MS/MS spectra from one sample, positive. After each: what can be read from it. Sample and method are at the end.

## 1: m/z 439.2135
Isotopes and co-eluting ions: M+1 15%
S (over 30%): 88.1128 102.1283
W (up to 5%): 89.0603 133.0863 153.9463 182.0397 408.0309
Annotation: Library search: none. Formula: undetermined. Low-mass fragments fit 102.1283 C6H16N+, 88.1128 C5H14N+. Elutes at 18.2 min. CE 25.

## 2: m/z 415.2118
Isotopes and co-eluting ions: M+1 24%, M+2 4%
S (over 30%): 119.0859 [C9H11+]
Annotation: Ion formula probably C24H31O6+. Elutes at 18.2 min. CE 25.
Ranked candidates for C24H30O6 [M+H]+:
Dimethyldibenzylidene sorbitol, Cc1ccc(C2OC3COC(c4ccc(C)c(C)c4)OC3C(C(O)CO)O2)cc1C: 28%
CCc1ccc(C2OC3COC(c4ccc(CC)cc4)OC3C(C(O)CO)O2)cc1: 5%
none of these: 67%

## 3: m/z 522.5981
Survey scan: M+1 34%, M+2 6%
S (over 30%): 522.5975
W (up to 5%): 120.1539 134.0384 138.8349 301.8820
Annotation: Ion formula probably C36H76N+. Elutes at 18.2 min. CE 25.

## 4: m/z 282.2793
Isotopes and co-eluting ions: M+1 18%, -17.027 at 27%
S (over 30%): 80.9486 282.2791 [C18H36NO+ precursor]
M (5 to 30%): 81.0705 [C6H9+] 83.0863 [C6H11+] 97.1017 [C7H13+] 100.0767 [C5H10NO+] 114.0915 [C6H12NO+] 149.1330 [C11H17+] 247.2424 [C18H31+ (loss of H2O + NH3)] 265.2522
Annotation: Composition C18H36NO+; not identified further. Elutes at 18.2 min. CE 25.

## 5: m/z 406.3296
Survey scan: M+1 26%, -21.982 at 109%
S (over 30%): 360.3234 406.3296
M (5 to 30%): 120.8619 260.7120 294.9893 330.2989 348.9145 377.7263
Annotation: Ion formula probably C23H45NNaO3+. This scan alone may not settle the call. Elutes at 18.2 min. CE 25.

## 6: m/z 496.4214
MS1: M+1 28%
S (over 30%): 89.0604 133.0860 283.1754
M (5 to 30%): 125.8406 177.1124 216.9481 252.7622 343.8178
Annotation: Likely formula C26H54O7 ([M+NH4]+, ion C26H58NO7+). Elutes at 18.2 min. CE 25.
Ranked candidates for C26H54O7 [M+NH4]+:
3,6,9,12,15,18-Hexaoxadotriacontan-1-ol, CCCCCCCCCCCCCCOCCOCCOCCOCCOCCOCCO: 30%
CCCCCCCCCCCCC(C)OCCOCCOCCOCCOCCOCCO (in silico): 7%
none of these: 63%

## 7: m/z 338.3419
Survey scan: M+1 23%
S (over 30%): 83.0862 [C6H11+] 97.1016 [C7H13+] 321.3153 338.3418 [C22H44NO+ precursor]
M (5 to 30%): 81.0706 [C6H9+] 88.1127 [C5H14N+] 95.0861 [C7H11+] 111.1170 [C8H15+] 135.1171 [C10H15+] 303.3044
Annotation: Composition C22H44NO+; not identified further. Likely class: Fatty Acyls. Elutes at 18.2 min. CE 25.

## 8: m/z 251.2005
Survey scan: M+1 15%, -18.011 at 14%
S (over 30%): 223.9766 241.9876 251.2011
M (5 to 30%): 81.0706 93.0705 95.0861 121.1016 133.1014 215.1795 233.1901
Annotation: Composition C16H27O2+; not identified further. Elutes at 18.2 min. CE 25.

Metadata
Organism: Homo sapiens
MS platform: Thermo Q Exactive Orbitrap
Sample metadata: a blank or control run
Medium: DMEM with 10% fetal bovine serum
Extract: methanol-chloroform lipid extraction
Genotype: control shRNA (shNC)
Method: positive ion mode
Strain: RCC4
Material: renal cancer cells
Data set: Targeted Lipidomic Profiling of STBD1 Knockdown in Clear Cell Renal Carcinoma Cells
